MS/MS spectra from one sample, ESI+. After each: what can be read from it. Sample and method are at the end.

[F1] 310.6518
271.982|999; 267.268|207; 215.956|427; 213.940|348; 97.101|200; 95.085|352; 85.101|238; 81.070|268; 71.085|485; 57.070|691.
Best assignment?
Low-mass fragments fit 97.101 C7H13+, 95.085 C7H11+, 85.101 C6H13+, 81.070 C6H9+, 71.085 C5H11+, 57.070 C4H9+. Formula: undetermined. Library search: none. Eluted at 490 s.

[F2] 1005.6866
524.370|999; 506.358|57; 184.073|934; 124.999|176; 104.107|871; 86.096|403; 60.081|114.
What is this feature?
Low-mass fragments fit 104.107 C5H14NO+, 86.096 C5H12N+, 60.081 C3H10N+. Formula: undetermined. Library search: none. Eluted at 489 s.

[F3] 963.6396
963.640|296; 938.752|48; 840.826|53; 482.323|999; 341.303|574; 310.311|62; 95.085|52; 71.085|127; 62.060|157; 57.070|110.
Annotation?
Composition C46H97N2O14P2+; not identified further. This scan alone may not settle the call. Estimated probability 0.94. Eluted at 491 s.
Annotated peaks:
  57.070 C4H9+
  62.060 C2H8NO+
  71.085 C5H11+
  95.085 C7H11+
  310.311 C20H40NO+
  341.303 C21H41O3+
  482.323 C23H49NO7P+
  963.640 C46H97N2O14P2+ precursor

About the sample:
Organism or sample type: Mus musculus
MS platform: Q Exactive
Study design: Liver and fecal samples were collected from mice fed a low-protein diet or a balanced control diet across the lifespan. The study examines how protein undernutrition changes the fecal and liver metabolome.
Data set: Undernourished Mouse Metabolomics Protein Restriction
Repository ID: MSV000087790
